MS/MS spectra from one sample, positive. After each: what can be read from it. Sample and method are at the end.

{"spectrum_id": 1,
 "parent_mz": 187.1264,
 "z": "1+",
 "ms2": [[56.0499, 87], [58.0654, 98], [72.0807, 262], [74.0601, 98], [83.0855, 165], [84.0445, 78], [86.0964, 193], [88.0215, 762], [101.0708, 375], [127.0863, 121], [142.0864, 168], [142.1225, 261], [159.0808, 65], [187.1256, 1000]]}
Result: Tentatively 3-cyclohexyl-1,1-dimethylthiourea, CN(C)C(=S)NC1CCCCC1 or a related isomer (C9H18N2S, [M+H]+). Estimated probability 0.51. Eluted at 9.5 min.
Assigned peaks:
- 187.1256: precursor
- 88.0215: C3H6NS+
- 86.0964: C5H12N+
- 83.0855: C6H11+
- 72.0807: C4H10N+
- 58.0654: C3H8N+
- 56.0499: C3H6N+
Chance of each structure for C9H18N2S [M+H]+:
- 3-cyclohexyl-1,1-dimethylthiourea, CN(C)C(=S)NC1CCCCC1: 0.36
- not listed: 0.64

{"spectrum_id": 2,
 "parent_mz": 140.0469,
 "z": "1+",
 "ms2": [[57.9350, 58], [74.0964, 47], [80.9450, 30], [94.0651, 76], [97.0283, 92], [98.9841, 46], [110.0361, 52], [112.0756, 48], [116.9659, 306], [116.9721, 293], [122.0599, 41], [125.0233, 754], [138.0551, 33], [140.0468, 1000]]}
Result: Best ion formula, uncertain: C5H11KNO+. This ion alone may not settle the call. Estimated probability 0.64. Eluted at 9.5 min.
Assigned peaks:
- 140.0468: precursor
- 110.0361: C4H9KN+

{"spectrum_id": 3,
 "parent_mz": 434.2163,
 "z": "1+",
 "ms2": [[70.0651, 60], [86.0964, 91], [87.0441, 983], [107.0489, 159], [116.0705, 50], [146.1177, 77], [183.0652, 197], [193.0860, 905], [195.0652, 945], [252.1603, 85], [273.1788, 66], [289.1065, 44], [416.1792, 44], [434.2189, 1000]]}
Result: Best ion formula, uncertain: C23H32NO7+. Estimated probability 0.58. Eluted at 9.3 min.
Assigned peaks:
- 434.2189: precursor
- 289.1065: C16H17O5+
- 195.0652: C10H11O4+
- 193.0860: C11H13O3+
- 183.0652: C9H11O4+
- 146.1177: C7H16NO2+
- 116.0705: C5H10NO2+
- 107.0489: C7H7O+
- 87.0441: C4H7O2+
- 86.0964: C5H12N+
- 70.0651: C4H8N+

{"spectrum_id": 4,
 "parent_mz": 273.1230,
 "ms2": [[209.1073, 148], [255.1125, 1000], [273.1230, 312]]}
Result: [M+H]+ of C15H16N2O3; best candidate, uncertain: 2-morpholin-4-yl-5-pyrrol-1-ylbenzoic acid, O=C(O)c1cc(-n2cccc2)ccc1N1CCOCC1. Estimated probability 0.51. Eluted at 9.3 min.
Assigned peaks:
- 273.1230: precursor
- 255.1125: C15H15N2O2+
- 209.1073: C14H13N2+
Chance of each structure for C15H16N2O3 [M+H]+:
- 2-morpholin-4-yl-5-pyrrol-1-ylbenzoic acid, O=C(O)c1cc(-n2cccc2)ccc1N1CCOCC1: 0.51
- not listed: 0.49

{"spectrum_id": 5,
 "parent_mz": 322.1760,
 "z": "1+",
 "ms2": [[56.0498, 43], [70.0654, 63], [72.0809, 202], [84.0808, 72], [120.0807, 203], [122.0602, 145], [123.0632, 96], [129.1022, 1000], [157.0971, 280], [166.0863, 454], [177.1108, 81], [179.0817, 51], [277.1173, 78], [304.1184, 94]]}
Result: Tentatively Val-Gly-Phe, CC(C)C(N)C(=O)NCC(=O)NC(Cc1ccccc1)C(=O)O or a related isomer (C16H23N3O4, [M+H]+). Estimated probability 0.65. Eluted at 9.4 min.
Assigned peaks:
- 277.1173: C14H17N2O4+
- 179.0817: C9H11N2O2+
- 166.0863: C9H12NO2+
- 157.0971: C7H13N2O2+
- 129.1022: C6H13N2O+
- 122.0602: C7H8NO+
- 120.0807: C8H10N+
- 84.0808: C5H10N+
- 72.0809: C4H10N+
- 70.0654: C4H8N+
- 56.0498: C3H6N+
Chance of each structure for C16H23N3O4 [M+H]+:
- Val-Gly-Phe, CC(C)C(N)C(=O)NCC(=O)NC(Cc1ccccc1)C(=O)O: 0.65
- not listed: 0.35

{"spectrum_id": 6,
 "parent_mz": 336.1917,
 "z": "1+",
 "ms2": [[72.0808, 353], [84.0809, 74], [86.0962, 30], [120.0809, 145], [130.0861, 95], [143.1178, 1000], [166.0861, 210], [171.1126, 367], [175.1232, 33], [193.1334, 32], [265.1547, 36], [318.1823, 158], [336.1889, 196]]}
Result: Tentatively Ala-Val-Phe, CC(N)C(=O)NC(C(=O)NC(Cc1ccccc1)C(=O)O)C(C)C or a related isomer (C17H25N3O4, [M+H]+). Estimated probability 0.53. Eluted at 9.4 min.
Assigned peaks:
- 336.1889: precursor
- 171.1126: C8H15N2O2+
- 166.0861: C9H12NO2+
- 143.1178: C7H15N2O+
- 130.0861: C6H12NO2+
- 120.0809: C8H10N+
- 84.0809: C5H10N+
- 72.0808: C4H10N+
Chance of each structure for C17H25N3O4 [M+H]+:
- Ala-Val-Phe, CC(N)C(=O)NC(C(=O)NC(Cc1ccccc1)C(=O)O)C(C)C: 0.25
- Val-Ala-Phe, CC(NC(=O)C(N)C(C)C)C(=O)NC(Cc1ccccc1)C(=O)O: 0.07
- not listed: 0.68

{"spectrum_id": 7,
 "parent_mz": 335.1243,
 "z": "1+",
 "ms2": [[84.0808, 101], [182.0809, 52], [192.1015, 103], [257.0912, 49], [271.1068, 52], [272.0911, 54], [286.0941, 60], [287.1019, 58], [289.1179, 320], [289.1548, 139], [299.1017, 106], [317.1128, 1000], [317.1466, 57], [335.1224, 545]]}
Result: C16H19N2O6+; most likely C16H18N2O6 as [M+H]+. No structure assigned. Estimated probability 0.74. Eluted at 9.3 min.
Assigned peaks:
- 335.1224: precursor
- 317.1128: C16H17N2O5+
- 299.1017: C16H15N2O4+
- 289.1179: C15H17N2O4+
- 287.1019: C15H15N2O4+
- 272.0911: C15H14NO4+
- 271.1068: C15H15N2O3+
- 257.0912: C14H13N2O3+
- 192.1015: C11H14NO2+
- 182.0809: C9H12NO3+
- 84.0808: C5H10N+

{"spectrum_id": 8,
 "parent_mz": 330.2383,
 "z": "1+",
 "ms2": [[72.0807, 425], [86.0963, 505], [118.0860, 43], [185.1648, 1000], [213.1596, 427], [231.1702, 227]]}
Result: Tentatively Ile-Val-Val, CCC(C)C(N)C(=O)NC(C(=O)NC(C(=O)O)C(C)C)C(C)C or a related isomer (C16H31N3O4, [M+H]+). Estimated probability 0.52. Eluted at 9.3 min.
Assigned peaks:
- 231.1702: C11H23N2O3+
- 213.1596: C11H21N2O2+
- 185.1648: C10H21N2O+
- 118.0860: C5H12NO2+
- 86.0963: C5H12N+
- 72.0807: C4H10N+
Chance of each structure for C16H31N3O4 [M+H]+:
- Ile-Val-Val, CCC(C)C(N)C(=O)NC(C(=O)NC(C(=O)O)C(C)C)C(C)C: 0.22
- Leu-Val-Val, CC(C)CC(N)C(=O)NC(C(=O)NC(C(=O)O)C(C)C)C(C)C: 0.19
- Val-Leu-Val, CC(C)CC(NC(=O)C(N)C(C)C)C(=O)NC(C(=O)O)C(C)C: 0.03
- not listed: 0.56

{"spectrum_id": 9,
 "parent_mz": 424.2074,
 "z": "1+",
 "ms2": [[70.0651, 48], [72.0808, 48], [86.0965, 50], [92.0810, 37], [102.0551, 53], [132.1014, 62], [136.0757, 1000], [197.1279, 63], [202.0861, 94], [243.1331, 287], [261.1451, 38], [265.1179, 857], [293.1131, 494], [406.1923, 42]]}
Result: Tentatively Tyr-Leu-Glu, CC(C)CC(NC(=O)C(N)Cc1ccc(O)cc1)C(=O)NC(CCC(=O)O)C(=O)O or a related isomer (C20H29N3O7, [M+H]+). Estimated probability 0.51. Eluted at 9.3 min.
Assigned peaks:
- 293.1131: C14H17N2O5+
- 265.1179: C13H17N2O4+
- 243.1331: C11H19N2O4+
- 202.0861: C12H12NO2+
- 197.1279: C10H17N2O2+
- 136.0757: C8H10NO+
- 132.1014: C6H14NO2+
- 102.0551: C4H8NO2+
- 86.0965: C5H12N+
- 72.0808: C4H10N+
- 70.0651: C4H8N+

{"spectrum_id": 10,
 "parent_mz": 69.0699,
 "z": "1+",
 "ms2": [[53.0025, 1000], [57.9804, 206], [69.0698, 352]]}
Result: Best ion formula, uncertain: C5H9+. This scan alone may not settle the call. Eluted at 9.4 min.

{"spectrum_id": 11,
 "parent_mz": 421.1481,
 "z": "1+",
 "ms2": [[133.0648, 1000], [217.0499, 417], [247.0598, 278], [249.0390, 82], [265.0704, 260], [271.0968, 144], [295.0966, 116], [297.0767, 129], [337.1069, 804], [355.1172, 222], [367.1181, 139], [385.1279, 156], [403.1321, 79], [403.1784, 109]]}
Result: C21H25O9+; most likely C21H24O9 as [M+H]+. No structure assigned. Estimated probability 0.90. Eluted at 9.4 min.
Assigned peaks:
- 385.1279: C21H21O7+
- 367.1181: C21H19O6+
- 355.1172: C20H19O6+
- 337.1069: C20H17O5+
- 295.0966: C18H15O4+
- 271.0968: C16H15O4+
- 265.0704: C13H13O6+
- 249.0390: C12H9O6+
- 247.0598: C13H11O5+
- 217.0499: C12H9O4+
- 133.0648: C9H9O+
Chance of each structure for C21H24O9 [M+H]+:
- OCC1OC(c2c(O)cc3c(c2O)CCC(c2ccc(O)cc2)O3)C(O)C(O)C1O (in silico): 0.11
- not listed: 0.89

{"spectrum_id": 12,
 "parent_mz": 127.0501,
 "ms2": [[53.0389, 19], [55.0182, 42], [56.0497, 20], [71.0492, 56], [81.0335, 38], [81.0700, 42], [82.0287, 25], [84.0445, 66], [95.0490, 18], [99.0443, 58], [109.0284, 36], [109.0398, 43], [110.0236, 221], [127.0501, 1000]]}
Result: Likely Thymine, Cc1cnc(O)nc1O (C5H6N2O2, [M+H]+). Estimated probability 0.87. Eluted at 9.3 min.
Assigned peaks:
- 127.0501: precursor
- 110.0236: C5H4NO2+
- 109.0398: C5H5N2O+
- 84.0445: C4H6NO+
- 82.0287: C4H4NO+
- 71.0492: C4H7O+
- 56.0497: C3H6N+
- 55.0182: C3H3O+
- 53.0389: C4H5+
Chance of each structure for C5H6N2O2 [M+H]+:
- Thymine, Cc1cnc(O)nc1O: 0.87
- not listed: 0.13

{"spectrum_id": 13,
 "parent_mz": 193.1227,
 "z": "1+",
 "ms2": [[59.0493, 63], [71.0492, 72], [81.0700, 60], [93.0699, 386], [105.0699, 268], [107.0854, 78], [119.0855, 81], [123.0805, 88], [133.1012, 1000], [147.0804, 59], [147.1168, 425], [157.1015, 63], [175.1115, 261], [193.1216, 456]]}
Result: [M+H-H2O]+ of C12H18O3; probably Jasmonic acid, CCC=CCC1C(=O)CCC1CC(=O)O or a near isomer. Estimated probability 0.79. Eluted at 9.4 min.
Assigned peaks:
- 193.1216: precursor
- 175.1115: C12H15O+
- 157.1015: C12H13+
- 147.1168: C11H15+
- 147.0804: C10H11O+
- 133.1012: C10H13+
- 123.0805: C8H11O+
- 119.0855: C9H11+
- 107.0854: C8H11+
- 105.0699: C8H9+
- 93.0699: C7H9+
- 81.0700: C6H9+
- 71.0492: C4H7O+
- 59.0493: C3H7O+
Chance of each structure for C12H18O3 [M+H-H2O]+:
- Jasmonic acid, CCC=CCC1C(=O)CCC1CC(=O)O: 0.18
- not listed: 0.82

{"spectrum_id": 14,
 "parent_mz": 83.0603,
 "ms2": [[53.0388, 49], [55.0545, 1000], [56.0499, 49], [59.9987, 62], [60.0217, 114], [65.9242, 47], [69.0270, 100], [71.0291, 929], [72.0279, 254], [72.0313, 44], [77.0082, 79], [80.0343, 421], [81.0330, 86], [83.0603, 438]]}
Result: C4H7N2+; most likely C4H6N2 as [M+H]+. No structure assigned. Eluted at 9.3 min.

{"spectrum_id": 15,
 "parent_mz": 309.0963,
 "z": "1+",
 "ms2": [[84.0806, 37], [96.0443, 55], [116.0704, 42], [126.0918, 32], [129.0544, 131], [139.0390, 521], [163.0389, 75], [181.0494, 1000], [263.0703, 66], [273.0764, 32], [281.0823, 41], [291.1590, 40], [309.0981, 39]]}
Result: Best ion formula, uncertain: C15H17O7+. Estimated probability 0.81. Eluted at 9.4 min.
Assigned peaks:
- 309.0981: precursor
- 181.0494: C9H9O4+
- 163.0389: C9H7O3+
- 139.0390: C7H7O3+
- 129.0544: C6H9O3+

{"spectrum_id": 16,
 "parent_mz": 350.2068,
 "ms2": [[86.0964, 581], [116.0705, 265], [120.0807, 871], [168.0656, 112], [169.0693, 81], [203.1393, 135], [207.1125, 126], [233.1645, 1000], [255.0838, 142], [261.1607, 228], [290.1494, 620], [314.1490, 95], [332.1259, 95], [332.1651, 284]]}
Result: C18H28N3O4+; most likely C18H27N3O4 as [M+H]+. No structure assigned. Estimated probability 0.76. Eluted at 9.3 min.
Assigned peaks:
- 290.1494: C15H20N3O3+
- 233.1645: C14H21N2O+
- 207.1125: C11H15N2O2+
- 203.1393: C9H19N2O3+
- 168.0656: C8H10NO3+
- 120.0807: C8H10N+
- 116.0705: C5H10NO2+
- 86.0964: C5H12N+
Chance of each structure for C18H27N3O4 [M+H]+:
- Phe-Ile-Ala, CCC(C)C(NC(=O)C(N)Cc1ccccc1)C(=O)NC(C)C(=O)O: 0.16
- Phe-Leu-Ala, CC(C)CC(NC(=O)C(N)Cc1ccccc1)C(=O)NC(C)C(=O)O: 0.08
- Leu-Phe-Ala, CC(C)CC(N)C(=O)NC(Cc1ccccc1)C(=O)NC(C)C(=O)O: 0.07
- not listed: 0.69

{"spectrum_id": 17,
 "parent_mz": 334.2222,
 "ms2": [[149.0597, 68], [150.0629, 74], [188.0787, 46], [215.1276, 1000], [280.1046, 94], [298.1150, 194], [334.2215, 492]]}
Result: Ranked ion formulas (unconfirmed): C16H32NO6+ (score 0.55, explains 43%). Assuming C16H32NO6+: fragment formulas: 215.1276 C11H19O4+, 149.0597 C9H9O2+. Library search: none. Eluted at 9.5 min.

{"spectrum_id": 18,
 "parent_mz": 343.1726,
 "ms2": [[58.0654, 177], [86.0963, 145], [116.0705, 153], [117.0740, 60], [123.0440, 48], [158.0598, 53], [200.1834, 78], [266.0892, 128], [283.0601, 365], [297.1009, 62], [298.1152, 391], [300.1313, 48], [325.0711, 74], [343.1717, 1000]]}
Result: Composition C20H24NO4+; not identified further. The selected precursor is its M+1 isotope peak. Eluted at 9.2 min.

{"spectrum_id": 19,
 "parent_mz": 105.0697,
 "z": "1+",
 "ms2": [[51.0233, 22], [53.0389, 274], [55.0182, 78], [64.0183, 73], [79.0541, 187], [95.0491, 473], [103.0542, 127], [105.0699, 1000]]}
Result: Composition C8H9+; not identified further. May be an in-source fragment. Eluted at 9.4 min.

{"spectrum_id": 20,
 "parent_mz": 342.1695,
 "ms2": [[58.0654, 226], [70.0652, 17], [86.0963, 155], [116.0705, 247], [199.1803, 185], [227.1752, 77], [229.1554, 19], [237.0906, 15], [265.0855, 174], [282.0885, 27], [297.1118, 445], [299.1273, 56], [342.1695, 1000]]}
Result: Composition C20H24NO4+; not identified further. Estimated probability 1.00. Eluted at 9.2 min.
Assigned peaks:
- 342.1695: precursor
- 299.1273: C18H19O4+
- 297.1118: C18H17O4+
- 265.0855: C17H13O3+
- 116.0705: C5H10NO2+
- 86.0963: C5H12N+
- 58.0654: C3H8N+
Chance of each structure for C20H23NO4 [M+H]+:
- Magnoflorine, COc1cc2c3c(c1[O-])-c1c(ccc(OC)c1O)CC3[N+](C)(C)CC2: 0.30
- not listed: 0.70

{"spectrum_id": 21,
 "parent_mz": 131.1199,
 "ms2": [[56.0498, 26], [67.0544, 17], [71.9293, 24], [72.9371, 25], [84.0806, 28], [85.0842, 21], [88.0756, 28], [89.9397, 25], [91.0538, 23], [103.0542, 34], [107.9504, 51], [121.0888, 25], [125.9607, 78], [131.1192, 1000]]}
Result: Small ions: 56.0498 C3H6N+. Formula: undetermined. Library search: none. Eluted at 9.2 min.

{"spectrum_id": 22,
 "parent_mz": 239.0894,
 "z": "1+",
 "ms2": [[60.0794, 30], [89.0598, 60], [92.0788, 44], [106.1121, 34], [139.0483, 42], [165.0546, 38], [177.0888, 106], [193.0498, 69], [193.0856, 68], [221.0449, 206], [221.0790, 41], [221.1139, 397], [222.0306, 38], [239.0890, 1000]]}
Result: Mass differences fit H2O to 221.0790. Small ions: 89.0598 C4H9O2+. Formula: undetermined. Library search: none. Eluted at 9.4 min.

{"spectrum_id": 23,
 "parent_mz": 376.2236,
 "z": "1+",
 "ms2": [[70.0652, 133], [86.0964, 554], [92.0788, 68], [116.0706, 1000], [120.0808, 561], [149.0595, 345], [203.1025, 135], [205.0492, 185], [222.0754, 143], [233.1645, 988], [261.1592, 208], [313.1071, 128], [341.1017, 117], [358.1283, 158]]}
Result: Tentatively Leu-Phe-Pro, CC(C)CC(N)C(=O)NC(Cc1ccccc1)C(=O)N1CCCC1C(=O)O or a related isomer (C20H29N3O4, [M+H]+). Estimated probability 0.52. Eluted at 9.5 min.
Assigned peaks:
- 261.1592: C15H21N2O2+
- 233.1645: C14H21N2O+
- 222.0754: C11H12NO4+
- 205.0492: C11H9O4+
- 203.1025: C8H15N2O4+
- 149.0595: C9H9O2+
- 120.0808: C8H10N+
- 116.0706: C5H10NO2+
- 86.0964: C5H12N+
- 70.0652: C4H8N+
Chance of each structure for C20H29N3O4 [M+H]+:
- Leu-Phe-Pro, CC(C)CC(N)C(=O)NC(Cc1ccccc1)C(=O)N1CCCC1C(=O)O: 0.25
- Ile-Phe-Pro, CCC(C)C(N)C(=O)NC(Cc1ccccc1)C(=O)N1CCCC1C(=O)O: 0.09
- Phe-Leu-Pro, CC(C)CC(NC(=O)C(N)Cc1ccccc1)C(=O)N1CCCC1C(=O)O: 0.04
- Phe-Ile-Pro, CCC(C)C(NC(=O)C(N)Cc1ccccc1)C(=O)N1CCCC1C(=O)O: 0.04
- not listed: 0.58

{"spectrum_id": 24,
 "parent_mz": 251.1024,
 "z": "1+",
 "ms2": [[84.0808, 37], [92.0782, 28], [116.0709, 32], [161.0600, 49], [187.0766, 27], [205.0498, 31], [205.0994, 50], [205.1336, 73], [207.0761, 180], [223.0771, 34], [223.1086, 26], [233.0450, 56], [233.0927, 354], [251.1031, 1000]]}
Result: C12H15N2O4+; most likely C12H14N2O4 as [M+H]+. No structure assigned. Estimated probability 0.73. Eluted at 9.5 min.
Assigned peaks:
- 251.1031: precursor
- 233.0927: C12H13N2O3+
- 207.0761: C10H11N2O3+
- 205.0498: C11H9O4+
- 161.0600: C10H9O2+
- 116.0709: C5H10NO2+
- 84.0808: C5H10N+

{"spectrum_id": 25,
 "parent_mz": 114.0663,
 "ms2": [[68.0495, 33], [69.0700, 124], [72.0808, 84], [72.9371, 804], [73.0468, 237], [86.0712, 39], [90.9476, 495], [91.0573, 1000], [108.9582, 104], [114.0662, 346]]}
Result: Best ion formula, uncertain: C4H8N3O+. This spectrum alone may not be enough to confirm it. Some main peaks are unassigned, so the spectrum may be mixed. Eluted at 9.5 min.

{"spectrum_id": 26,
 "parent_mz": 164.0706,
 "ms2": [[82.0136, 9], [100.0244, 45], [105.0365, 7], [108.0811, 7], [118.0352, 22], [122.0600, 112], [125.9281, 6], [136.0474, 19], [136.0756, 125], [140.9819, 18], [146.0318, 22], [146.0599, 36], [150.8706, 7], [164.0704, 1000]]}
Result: C9H10NO2+; most likely C9H9NO2 as [M+H]+. No structure assigned. This scan alone may not settle the call. Estimated probability 0.76. Eluted at 9.5 min.
Assigned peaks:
- 164.0704: precursor
- 146.0599: C9H8NO+
- 136.0756: C8H10NO+
- 122.0600: C7H8NO+
- 108.0811: C7H10N+
Chance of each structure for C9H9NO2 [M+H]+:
- 7-Hydroxy-3,4-dihydrocarbostyril, O=C1CCc2ccc(O)cc2N1: 0.10
- O=C1CCc2cc(O)ccc2N1: 0.03
- O=C1CCc2cccc(O)c2N1: 0.03
- not listed: 0.84

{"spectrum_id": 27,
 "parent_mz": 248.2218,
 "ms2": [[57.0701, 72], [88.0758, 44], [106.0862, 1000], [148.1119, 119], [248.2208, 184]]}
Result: C13H30NO3+; most likely C13H29NO3 as [M+H]+. No structure assigned. Likely class: Organonitrogen compounds. Estimated probability 0.81. Eluted at 9.4 min.
Assigned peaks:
- 248.2208: precursor
- 106.0862: C4H12NO2+
- 88.0758: C4H10NO+
- 57.0701: C4H9+

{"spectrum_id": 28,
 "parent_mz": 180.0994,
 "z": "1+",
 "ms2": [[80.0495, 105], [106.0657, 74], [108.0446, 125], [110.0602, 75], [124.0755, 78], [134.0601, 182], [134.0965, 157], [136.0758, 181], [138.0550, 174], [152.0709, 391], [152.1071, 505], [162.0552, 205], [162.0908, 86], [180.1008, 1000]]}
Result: Small ions: 136.0758 C8H10NO+, 124.0755 C7H10NO+, 110.0602 C6H8NO+, 108.0446 C6H6NO+, 106.0657 C7H8N+. Formula: undetermined. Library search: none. Eluted at 9.4 min.

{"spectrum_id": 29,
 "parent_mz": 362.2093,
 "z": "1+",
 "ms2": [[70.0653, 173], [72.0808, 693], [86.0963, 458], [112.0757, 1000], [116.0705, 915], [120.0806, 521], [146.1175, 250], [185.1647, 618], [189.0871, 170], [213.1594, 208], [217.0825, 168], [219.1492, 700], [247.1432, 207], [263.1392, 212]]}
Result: Small ions: 146.1175 C7H16NO2+, 120.0806 C8H10N+, 116.0705 C5H10NO2+, 112.0757 C6H10NO+, 86.0963 C5H12N+, 72.0808 C4H10N+, 70.0653 C4H8N+. Formula: undetermined. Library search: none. Eluted at 9.3 min.

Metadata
Organism or sample type: Homo sapiens
Sample metadata: treatment: omnivore diet; method: LC-MS/MS positive, data-dependent MS2 setting IE1; material: stool; extract: wet
Study: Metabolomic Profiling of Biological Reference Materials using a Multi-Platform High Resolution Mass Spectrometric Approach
